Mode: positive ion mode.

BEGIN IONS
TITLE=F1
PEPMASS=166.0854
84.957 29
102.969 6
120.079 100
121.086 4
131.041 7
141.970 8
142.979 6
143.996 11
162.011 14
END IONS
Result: Ion formula probably C9H12NO2+. A better scan would help confirm this. RT 0.6 min.

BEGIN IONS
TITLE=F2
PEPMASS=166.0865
104.059 6
118.960 6
120.080 100 C8H10N+ phenylalanine immonium
121.087 5
124.085 6
131.048 15 C9H7O+
144.009 11
150.051 5
166.086 59 C9H12NO2+ (precursor)
END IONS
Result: [M+H]+ of C9H11NO2, probably Phenylalanine, NC(Cc1ccccc1)C(=O)O. A better scan would help confirm this. RT 0.7 min.
Structure candidates for C9H11NO2 [M+H]+, most likely first: Phenylalanine, NC(Cc1ccccc1)C(=O)O, p=0.76; something else, p=0.24

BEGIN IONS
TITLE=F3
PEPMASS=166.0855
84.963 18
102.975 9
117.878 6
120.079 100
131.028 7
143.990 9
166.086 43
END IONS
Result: Ion formula probably C9H12NO2+. A better scan would help confirm this. RT 0.7 min.

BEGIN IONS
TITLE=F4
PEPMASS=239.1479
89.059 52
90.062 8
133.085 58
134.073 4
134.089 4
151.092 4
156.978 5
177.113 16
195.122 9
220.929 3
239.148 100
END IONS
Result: Composition C10H23O6+; not identified further. A better scan would help confirm this. RT 1.7 min.

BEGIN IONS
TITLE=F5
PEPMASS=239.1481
89.059 100 C4H9O2+ from *CCOCCO
90.063 5
107.067 7
133.086 87 C6H13O3+ from *CCOCCOCCO
134.089 11
151.097 7
177.110 19
195.125 6
239.149 97 C10H23O6+ (precursor)
END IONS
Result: [M+H]+ of C10H22O6, probably pentaethylene glycol, OCCOCCOCCOCCOCCO. Likely class: Organooxygen compounds. A better scan would help confirm this. RT 1.7 min.
Structure candidates for C10H22O6 [M+H]+, most likely first: pentaethylene glycol, OCCOCCOCCOCCOCCO, p=0.86; something else, p=0.14

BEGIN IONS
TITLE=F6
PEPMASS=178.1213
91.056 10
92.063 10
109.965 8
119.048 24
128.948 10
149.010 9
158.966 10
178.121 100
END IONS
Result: Composition C11H16NO+; not identified further. A better scan would help confirm this. RT 1.8 min.

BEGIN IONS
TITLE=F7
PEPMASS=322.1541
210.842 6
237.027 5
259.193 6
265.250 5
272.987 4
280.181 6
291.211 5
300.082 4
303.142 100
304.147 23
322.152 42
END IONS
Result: Ion formula probably C19H20N3O2+. A better scan would help confirm this. RT 1.9 min.

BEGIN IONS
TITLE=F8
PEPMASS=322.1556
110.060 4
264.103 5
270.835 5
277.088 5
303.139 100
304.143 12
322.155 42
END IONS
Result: Ion formula probably C19H20N3O2+. A better scan would help confirm this. RT 1.9 min.

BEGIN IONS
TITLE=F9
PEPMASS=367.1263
163.029 4
206.994 5
207.052 11 C10H9NO4+•
234.978 4
251.082 10 C15H11N2O2+
273.028 4
320.156 4
321.122 100 C19H17N2O3+
322.125 16
337.222 5
338.038 5
365.177 5
END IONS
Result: Ion formula probably C20H19N2O5+. A better scan would help confirm this. RT 2.1 min.

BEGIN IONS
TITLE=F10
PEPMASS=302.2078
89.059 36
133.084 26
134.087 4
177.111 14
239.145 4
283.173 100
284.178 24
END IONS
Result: Reads as magnesium adduct ion (MgC16H31O2Na+). RT 2.1 min.

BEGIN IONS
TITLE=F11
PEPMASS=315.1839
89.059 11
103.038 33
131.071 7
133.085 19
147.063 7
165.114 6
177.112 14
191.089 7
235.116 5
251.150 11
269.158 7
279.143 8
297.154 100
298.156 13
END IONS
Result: Reads as magnesium adduct ion (MgC15H31O3S+). RT 2.1 min.

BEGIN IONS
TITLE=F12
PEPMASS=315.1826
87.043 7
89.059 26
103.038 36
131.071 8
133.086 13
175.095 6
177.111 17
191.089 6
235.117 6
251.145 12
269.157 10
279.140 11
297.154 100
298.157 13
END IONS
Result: Reads as magnesium adduct ion (MgC15H31O3S+). RT 2.1 min.

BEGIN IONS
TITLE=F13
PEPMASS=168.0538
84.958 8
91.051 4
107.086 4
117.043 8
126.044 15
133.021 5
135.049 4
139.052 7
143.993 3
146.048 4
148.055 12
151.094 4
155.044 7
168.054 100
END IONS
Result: Losses from the precursor: C2H2O to 126.044. Low-mass fragments fit 155.044 C6H7N2O3+. Formula: undetermined. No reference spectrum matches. RT 2.2 min.

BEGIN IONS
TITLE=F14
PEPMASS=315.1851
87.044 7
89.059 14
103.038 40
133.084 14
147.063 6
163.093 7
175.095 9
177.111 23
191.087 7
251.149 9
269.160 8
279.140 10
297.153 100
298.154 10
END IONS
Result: Reads as magnesium adduct ion (MgC15H31O3S+). RT 2.2 min.

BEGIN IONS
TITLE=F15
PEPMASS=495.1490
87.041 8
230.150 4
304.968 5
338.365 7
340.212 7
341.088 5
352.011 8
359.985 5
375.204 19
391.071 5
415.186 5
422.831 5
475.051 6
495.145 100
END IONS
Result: Ion formula probably C19H28KN4O9+. This ion alone may not settle the call. RT 2.2 min.

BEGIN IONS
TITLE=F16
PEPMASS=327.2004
87.042 4
89.059 100 C4H9O2+ from *CCOCCO
90.062 6
133.084 85
177.111 37
178.113 5
221.135 8
239.144 11
327.200 93 C14H31O8+ (precursor)
END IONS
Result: [M+H]+ of C14H30O8, probably heptaethylene glycol, OCCOCCOCCOCCOCCOCCOCCO. A better scan would help confirm this. RT 2.3 min.
Structure candidates for C14H30O8 [M+H]+, most likely first: heptaethylene glycol, OCCOCCOCCOCCOCCOCCOCCO, p=0.73; something else, p=0.27

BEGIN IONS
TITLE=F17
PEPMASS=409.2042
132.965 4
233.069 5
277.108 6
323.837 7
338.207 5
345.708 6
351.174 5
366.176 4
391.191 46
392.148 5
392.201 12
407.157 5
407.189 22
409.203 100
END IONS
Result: Formula candidates: C23H26FN4O2+ 0.61; C25H30ClN2O+ 0.30. The first would be C23H25FN4O2 as [M+H]+. Assuming C23H26FN4O2+: peaks explained: 391.191 C23H24FN4O+, 233.069 C15H9N2O+. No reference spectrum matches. RT 2.4 min.

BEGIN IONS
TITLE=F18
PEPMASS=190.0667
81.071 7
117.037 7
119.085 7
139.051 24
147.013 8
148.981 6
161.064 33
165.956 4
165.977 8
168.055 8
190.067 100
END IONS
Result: Formula: undetermined. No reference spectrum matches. RT 2.4 min.

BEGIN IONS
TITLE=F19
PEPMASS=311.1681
89.059 77 C4H9O2+
133.085 100 C6H13O3+
149.058 7
177.125 14
221.142 13
244.905 7
265.098 7
283.174 58 C12H27O7+
284.183 13
296.198 7
299.011 9
299.187 7
304.954 8
311.171 13 C13H27O8+ (precursor)
END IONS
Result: C13H27O8+; most likely C13H26O8 as [M+H]+. No structure assigned. A better scan would help confirm this. RT 2.4 min.
Structure candidates for C13H26O8 [M+H]+, most likely first: O=COCCOCCOCCOCCOCCOCCO, p=0.49; something else, p=0.51

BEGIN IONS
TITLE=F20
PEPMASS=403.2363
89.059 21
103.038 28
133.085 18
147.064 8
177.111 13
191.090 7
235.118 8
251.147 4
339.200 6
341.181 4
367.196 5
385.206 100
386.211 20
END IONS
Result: Reads as magnesium adduct ion (MgC14H36N4O6Na+). RT 2.5 min.

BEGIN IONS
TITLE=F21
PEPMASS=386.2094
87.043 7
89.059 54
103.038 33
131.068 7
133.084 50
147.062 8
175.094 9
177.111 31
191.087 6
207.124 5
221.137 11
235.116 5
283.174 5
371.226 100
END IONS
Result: Reads as magnesium adduct ion (MgC13H34N2O9+). RT 2.5 min.

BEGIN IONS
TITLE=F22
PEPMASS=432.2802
89.059 30 C4H9O2+ from *CCOCCO
133.085 35 C6H13O3+ from *CCOCCOCCO
177.111 17
221.137 6 C10H21O5+ from *CCOCCOCCOCCOCCO
415.253 100 C18H39O10+
416.258 21
432.279 36 C18H42NO10+ (precursor)
END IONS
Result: [M+NH4]+ of C18H38O10, probably Nonaethylene glycol, OCCOCCOCCOCCOCCOCCOCCOCCOCCO. Likely class: Organooxygen compounds. RT 2.6 min.
Structure candidates for C18H38O10 [M+NH4]+, most likely first: Nonaethylene glycol, OCCOCCOCCOCCOCCOCCOCCOCCOCCO, p=0.87; something else, p=0.13

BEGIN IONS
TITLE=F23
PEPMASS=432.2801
89.059 30 C4H9O2+ from *CCOCCO
133.085 33 C6H13O3+ from *CCOCCOCCO
177.111 16
221.137 6 C10H21O5+ from *CCOCCOCCOCCOCCO
415.253 100 C18H39O10+
416.256 17
432.279 37 C18H42NO10+ (precursor)
END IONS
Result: [M+NH4]+ of C18H38O10, probably Nonaethylene glycol, OCCOCCOCCOCCOCCOCCOCCOCCOCCO. Likely class: Organooxygen compounds. RT 2.6 min.
Structure candidates for C18H38O10 [M+NH4]+, most likely first: Nonaethylene glycol, OCCOCCOCCOCCOCCOCCOCCOCCOCCO, p=0.87; something else, p=0.13

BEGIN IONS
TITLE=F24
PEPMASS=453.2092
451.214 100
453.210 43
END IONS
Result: Composition C18H38KO10+; not identified further. This ion alone may not settle the call. Some main peaks are unassigned, so the spectrum may be mixed. RT 2.6 min.

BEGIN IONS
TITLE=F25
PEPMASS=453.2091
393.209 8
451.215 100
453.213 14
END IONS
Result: Composition C18H38KO10+; not identified further. This ion alone may not settle the call. Some main peaks are unassigned, so the spectrum may be mixed. RT 2.6 min.

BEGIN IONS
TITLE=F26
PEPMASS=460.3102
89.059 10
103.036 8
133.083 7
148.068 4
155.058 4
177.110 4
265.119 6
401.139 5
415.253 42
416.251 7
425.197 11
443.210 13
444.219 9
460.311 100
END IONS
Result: Ion formula probably C20H46NO10+. A better scan would help confirm this. RT 2.6 min.

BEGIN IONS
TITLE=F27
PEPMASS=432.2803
89.059 27 C4H9O2+ from *CCOCCO
133.085 31 C6H13O3+ from *CCOCCOCCO
177.111 16
221.137 6 C10H21O5+ from *CCOCCOCCOCCOCCO
415.253 100 C18H39O10+
416.257 16
432.280 38 C18H42NO10+ (precursor)
END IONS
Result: [M+NH4]+ of C18H38O10, probably Nonaethylene glycol, OCCOCCOCCOCCOCCOCCOCCOCCOCCO. Likely class: Organooxygen compounds. RT 2.6 min.
Structure candidates for C18H38O10 [M+NH4]+, most likely first: Nonaethylene glycol, OCCOCCOCCOCCOCCOCCOCCOCCOCCO, p=0.87; something else, p=0.13

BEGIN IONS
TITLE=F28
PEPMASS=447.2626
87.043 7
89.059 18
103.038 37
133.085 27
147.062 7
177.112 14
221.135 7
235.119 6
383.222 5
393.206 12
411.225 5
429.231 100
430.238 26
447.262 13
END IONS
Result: Low-mass fragments fit 103.038 C4H7O3+, 89.059 C4H9O2+. Often a marker: 89.059 (polyethylene glycol unit); isomers are possible. Formula candidates: C20H39N4O5S+ 0.39. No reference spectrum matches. RT 2.6 min.

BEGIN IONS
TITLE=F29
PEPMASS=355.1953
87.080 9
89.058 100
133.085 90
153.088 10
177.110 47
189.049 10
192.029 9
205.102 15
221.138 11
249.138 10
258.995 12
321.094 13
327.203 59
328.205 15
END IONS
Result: Ion formula probably C15H31O9+. A better scan would help confirm this. Some main peaks are unassigned, so the spectrum may be mixed. RT 2.6 min.

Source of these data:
Sample origin: Homo sapiens
Acquired on: maXis
Study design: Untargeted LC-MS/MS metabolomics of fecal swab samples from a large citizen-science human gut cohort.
Material: feces
Extract: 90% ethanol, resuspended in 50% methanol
Clinical group: healthy
Data set: AmericanGut3K dataset
Tags: Fecal
Repository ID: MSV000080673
